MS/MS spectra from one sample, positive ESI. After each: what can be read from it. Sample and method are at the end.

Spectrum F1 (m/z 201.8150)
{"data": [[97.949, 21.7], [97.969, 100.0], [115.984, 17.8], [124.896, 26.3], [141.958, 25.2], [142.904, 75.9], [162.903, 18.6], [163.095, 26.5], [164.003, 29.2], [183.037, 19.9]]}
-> Reads as inorganic or metal-containing ion. Elutes at 13 s.

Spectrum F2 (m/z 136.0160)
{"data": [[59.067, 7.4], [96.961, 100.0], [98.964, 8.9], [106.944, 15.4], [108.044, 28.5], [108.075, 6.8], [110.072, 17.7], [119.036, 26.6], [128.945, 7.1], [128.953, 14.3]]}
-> No confident formula. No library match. Elutes at 82 s.

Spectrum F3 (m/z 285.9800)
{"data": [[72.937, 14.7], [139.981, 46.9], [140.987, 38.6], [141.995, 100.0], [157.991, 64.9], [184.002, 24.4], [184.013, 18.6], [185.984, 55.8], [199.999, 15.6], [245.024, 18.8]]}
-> Tentative composition C8H5ClN5O3S+. Elutes at 28 s.
Assigned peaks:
  185.984 = C4H2N4O3S+•
  184.002 = C5H3ClN5O+
  157.991 = C5H4NO3S+

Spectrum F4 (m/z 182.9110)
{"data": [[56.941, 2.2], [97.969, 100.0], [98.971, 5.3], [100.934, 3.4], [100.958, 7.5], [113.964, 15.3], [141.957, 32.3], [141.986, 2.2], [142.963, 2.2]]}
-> Reads as inorganic or metal-containing ion. Elutes at 12 s.

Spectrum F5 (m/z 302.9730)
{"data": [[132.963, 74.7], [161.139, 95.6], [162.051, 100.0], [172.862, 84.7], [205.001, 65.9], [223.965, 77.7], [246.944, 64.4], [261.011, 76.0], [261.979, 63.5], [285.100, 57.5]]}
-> Reads as inorganic or metal-containing ion. Elutes at 59 s.

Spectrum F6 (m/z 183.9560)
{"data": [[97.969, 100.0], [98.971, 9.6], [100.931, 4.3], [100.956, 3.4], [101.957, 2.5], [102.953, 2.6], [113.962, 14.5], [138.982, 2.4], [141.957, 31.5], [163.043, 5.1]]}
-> Reads as inorganic or metal-containing ion. Elutes at 84 s.

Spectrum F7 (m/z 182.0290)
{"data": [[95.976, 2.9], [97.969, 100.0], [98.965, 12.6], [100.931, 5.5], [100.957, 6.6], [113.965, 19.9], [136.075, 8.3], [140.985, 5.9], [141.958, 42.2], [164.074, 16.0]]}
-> Reads as inorganic or metal-containing ion. Elutes at 73 s.

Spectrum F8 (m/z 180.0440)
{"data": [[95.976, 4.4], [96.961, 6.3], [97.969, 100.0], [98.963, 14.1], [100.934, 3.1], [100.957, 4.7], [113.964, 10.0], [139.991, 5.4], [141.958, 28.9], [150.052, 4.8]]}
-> Likely iron adduct ion: FeC5H16O3+. Elutes at 92 s.

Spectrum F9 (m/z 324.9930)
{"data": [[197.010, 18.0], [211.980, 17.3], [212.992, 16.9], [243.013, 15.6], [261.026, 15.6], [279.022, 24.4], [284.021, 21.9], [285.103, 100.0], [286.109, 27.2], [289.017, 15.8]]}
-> Neutral losses: HCl to 289.017. No confident formula. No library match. Elutes at 42 s.

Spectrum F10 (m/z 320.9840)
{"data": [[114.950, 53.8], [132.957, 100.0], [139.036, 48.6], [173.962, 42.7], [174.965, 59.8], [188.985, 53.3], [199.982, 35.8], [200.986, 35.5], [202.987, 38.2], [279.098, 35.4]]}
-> Reads as inorganic or metal-containing ion. Elutes at 60 s.

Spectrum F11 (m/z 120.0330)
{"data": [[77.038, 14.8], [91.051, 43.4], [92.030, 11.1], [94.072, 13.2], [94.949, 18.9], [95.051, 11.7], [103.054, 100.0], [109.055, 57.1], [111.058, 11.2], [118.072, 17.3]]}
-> No confident formula. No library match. Elutes at 86 s.

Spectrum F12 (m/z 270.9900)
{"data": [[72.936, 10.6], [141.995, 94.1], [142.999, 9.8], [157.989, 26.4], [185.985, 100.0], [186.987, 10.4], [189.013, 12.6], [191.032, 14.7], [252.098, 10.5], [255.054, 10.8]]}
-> Neutral losses: SO3 to 191.032. No confident formula. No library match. Elutes at 32 s.

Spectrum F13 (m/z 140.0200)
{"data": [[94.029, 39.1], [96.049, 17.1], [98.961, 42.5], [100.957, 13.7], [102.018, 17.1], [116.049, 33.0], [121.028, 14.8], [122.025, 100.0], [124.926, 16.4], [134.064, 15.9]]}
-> Fragments with one fitting formula: 102.018 C3H4NO3+. No confident formula. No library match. Elutes at 19 s.

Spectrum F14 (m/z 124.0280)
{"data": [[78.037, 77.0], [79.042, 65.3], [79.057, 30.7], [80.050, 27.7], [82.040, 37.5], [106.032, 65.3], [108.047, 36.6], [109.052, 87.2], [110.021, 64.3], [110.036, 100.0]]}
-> No confident formula. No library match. Elutes at 59 s.

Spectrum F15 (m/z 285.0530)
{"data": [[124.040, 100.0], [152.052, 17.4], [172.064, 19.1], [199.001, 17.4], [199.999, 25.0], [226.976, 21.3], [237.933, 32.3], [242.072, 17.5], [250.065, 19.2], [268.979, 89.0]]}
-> Fragments with one fitting formula: 124.040 C6H6NO2+. No confident formula. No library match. Elutes at 55 s.

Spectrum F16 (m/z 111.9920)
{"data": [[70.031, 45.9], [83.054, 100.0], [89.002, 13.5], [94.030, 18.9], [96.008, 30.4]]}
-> No confident formula. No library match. Elutes at 34 s.

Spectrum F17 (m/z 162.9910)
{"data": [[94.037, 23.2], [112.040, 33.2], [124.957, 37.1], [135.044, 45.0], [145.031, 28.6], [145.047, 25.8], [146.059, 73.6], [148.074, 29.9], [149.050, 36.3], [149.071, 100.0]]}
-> No confident formula. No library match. Elutes at 84 s.

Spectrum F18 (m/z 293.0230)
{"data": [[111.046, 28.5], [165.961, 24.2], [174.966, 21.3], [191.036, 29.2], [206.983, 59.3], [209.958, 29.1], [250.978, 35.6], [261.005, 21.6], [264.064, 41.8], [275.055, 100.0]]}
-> No confident formula. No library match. Elutes at 66 s.

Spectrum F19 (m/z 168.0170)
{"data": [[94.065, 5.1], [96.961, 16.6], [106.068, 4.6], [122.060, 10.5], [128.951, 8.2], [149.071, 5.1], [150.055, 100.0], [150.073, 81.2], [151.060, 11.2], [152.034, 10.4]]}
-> No confident formula. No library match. Elutes at 75 s.

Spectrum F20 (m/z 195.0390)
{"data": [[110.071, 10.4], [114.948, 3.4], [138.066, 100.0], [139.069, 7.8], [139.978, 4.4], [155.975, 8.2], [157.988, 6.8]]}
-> Reads as inorganic or metal-containing ion. This scan alone may not settle the call. Elutes at 34 s.

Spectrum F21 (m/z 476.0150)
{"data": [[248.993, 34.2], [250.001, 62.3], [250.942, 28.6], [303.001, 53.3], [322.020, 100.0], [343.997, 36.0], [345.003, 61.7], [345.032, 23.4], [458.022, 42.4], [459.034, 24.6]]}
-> Tentative composition C10H17N5O11P3+. Elutes at 57 s.

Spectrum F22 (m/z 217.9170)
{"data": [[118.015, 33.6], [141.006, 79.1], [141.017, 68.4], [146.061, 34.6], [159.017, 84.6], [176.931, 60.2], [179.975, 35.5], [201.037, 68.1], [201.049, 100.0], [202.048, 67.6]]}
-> No confident formula. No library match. Elutes at 51 s.

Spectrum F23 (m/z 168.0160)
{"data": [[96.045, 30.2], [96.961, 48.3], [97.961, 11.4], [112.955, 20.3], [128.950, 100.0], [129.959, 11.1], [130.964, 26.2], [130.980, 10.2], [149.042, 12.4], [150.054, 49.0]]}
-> No confident formula. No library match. Elutes at 43 s.

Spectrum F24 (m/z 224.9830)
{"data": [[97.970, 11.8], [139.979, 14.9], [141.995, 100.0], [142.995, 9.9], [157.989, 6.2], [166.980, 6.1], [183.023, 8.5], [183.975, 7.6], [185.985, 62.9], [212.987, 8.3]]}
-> Likely iron adduct ion: FeC6H10O4Na+. Elutes at 40 s.

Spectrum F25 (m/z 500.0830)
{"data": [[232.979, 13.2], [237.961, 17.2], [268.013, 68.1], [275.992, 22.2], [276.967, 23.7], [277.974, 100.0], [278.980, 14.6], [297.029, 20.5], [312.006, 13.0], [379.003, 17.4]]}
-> Reads as inorganic or metal-containing ion. This scan alone may not settle the call. Elutes at 37 s.

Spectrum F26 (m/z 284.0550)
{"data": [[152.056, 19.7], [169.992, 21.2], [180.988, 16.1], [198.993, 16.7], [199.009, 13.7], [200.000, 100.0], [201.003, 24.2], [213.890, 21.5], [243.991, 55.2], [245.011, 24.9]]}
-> No confident formula. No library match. Elutes at 65 s.

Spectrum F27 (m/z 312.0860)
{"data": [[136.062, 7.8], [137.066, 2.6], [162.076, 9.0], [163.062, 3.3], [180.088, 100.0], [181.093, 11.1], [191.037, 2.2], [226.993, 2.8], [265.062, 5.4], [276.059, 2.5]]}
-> No confident formula. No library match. Elutes at 92 s.

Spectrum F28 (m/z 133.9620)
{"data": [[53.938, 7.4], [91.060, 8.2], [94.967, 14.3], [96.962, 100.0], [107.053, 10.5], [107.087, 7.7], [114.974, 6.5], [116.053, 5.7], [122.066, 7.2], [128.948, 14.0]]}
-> Reads as inorganic or metal-containing ion. Elutes at 10 s.

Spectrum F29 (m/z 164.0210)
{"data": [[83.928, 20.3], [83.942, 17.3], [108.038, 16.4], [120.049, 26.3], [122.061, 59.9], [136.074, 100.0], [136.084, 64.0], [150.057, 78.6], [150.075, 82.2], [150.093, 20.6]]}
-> No confident formula. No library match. Elutes at 63 s.

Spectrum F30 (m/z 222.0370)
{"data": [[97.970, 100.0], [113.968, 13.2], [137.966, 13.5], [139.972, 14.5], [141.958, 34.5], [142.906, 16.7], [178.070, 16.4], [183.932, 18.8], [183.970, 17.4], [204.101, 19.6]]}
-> No confident formula. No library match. Elutes at 91 s.

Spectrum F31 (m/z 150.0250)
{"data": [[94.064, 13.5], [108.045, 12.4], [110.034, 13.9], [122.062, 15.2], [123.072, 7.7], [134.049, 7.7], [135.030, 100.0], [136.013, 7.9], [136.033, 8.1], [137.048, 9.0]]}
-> No confident formula. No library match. Elutes at 68 s.

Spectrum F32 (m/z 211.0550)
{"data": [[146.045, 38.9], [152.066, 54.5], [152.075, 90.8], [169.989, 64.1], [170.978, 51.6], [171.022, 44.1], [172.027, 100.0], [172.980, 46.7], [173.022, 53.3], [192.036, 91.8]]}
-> No confident formula. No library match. Elutes at 88 s.

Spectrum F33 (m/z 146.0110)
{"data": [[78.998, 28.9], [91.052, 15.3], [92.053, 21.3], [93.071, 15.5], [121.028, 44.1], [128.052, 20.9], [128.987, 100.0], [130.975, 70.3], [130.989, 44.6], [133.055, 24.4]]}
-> Reads as inorganic or metal-containing ion. This scan alone may not settle the call. Elutes at 49 s.

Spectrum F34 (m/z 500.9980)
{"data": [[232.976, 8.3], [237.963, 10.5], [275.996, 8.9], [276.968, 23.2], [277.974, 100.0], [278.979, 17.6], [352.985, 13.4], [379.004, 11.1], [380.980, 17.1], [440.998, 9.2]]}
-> Reads as inorganic or metal-containing ion. Elutes at 41 s.

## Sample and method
MS platform: Xevo TQ MS
Run type: pooled QC
Title: L psaliote H35 pure compared on three substrates
